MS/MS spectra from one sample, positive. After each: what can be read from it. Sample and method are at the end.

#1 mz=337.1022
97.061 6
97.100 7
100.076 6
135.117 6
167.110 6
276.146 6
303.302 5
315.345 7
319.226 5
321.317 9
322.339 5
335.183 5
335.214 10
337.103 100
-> Best ion formula, uncertain: C18H18NaO5+. The call may need more than this one scan. Elutes at 505 s.

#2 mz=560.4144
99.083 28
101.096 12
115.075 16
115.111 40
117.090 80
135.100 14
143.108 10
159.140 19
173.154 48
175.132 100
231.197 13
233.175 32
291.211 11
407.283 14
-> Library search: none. Formula: undetermined. By mass alone: 135.100 C6H15O3+. Elutes at 510 s.

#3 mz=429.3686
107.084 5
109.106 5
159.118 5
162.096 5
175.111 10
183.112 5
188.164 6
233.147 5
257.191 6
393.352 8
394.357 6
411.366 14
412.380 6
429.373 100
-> Best ion formula, uncertain: C29H49O2+. A better scan would help confirm this. Elutes at 515 s.

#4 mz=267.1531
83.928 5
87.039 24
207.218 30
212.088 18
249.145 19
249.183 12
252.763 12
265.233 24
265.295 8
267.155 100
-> Best ion formula, uncertain: C13H24NaO4+. A better scan would help confirm this. Elutes at 528 s.

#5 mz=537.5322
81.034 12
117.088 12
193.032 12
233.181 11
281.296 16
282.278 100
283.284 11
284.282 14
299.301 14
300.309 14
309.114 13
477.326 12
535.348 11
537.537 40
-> Ion formula C34H69N2O2+; adduct and structure open. A better scan would help confirm this. Elutes at 528 s.

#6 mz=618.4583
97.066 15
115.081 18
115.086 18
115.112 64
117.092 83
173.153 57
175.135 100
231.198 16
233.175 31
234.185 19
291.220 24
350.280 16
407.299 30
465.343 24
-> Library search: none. Formula: undetermined. By mass alone: 115.086 C5H11N2O+. Elutes at 533 s.

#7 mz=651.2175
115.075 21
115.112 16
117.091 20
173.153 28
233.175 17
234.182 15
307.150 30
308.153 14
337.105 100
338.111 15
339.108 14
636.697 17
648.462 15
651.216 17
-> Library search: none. Formula: undetermined. Elutes at 538 s.

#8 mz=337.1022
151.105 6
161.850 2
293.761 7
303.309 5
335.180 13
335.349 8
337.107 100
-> Best ion formula, uncertain: C18H18NaO5+. Another ion of the same compound would help confirm this. Elutes at 552 s.

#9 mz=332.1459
105.034 21 C7H5O+
123.982 24
149.038 30
149.059 100 C9H9O2+
150.054 20 C8H8NO2+
232.072 26
253.091 8
277.145 17 C16H21O4+
315.047 9
330.230 16
-> Best ion formula, uncertain: C18H22NO5+. A better scan would help confirm this. Elutes at 555 s.

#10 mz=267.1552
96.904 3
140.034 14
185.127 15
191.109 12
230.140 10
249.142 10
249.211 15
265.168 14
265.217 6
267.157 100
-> Best ion formula, uncertain: C13H24NaO4+. A better scan would help confirm this. Elutes at 569 s.

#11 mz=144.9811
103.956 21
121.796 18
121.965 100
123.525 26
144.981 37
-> Best ion formula, uncertain: C5H2N2NaS+. A better scan would help confirm this. Much of the strong signal is not assigned to this ion. Elutes at 570 s.

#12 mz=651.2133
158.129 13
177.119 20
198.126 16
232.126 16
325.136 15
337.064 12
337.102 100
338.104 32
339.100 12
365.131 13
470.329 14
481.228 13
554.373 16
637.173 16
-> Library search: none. Formula: undetermined. Elutes at 572 s.

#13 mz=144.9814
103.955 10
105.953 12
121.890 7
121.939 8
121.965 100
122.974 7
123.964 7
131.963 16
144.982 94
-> Likely inorganic or metal-containing ion. Elutes at 598 s.

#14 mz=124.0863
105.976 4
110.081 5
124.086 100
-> Best ion formula, uncertain: C6H10N3+. A better scan would help confirm this. Elutes at 599 s.

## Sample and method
Organism listed for the study: Homo sapiens
Instrument: maXis
Method: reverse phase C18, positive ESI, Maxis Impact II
Study: Lululemon clothes study
Tags: clothes, beauty
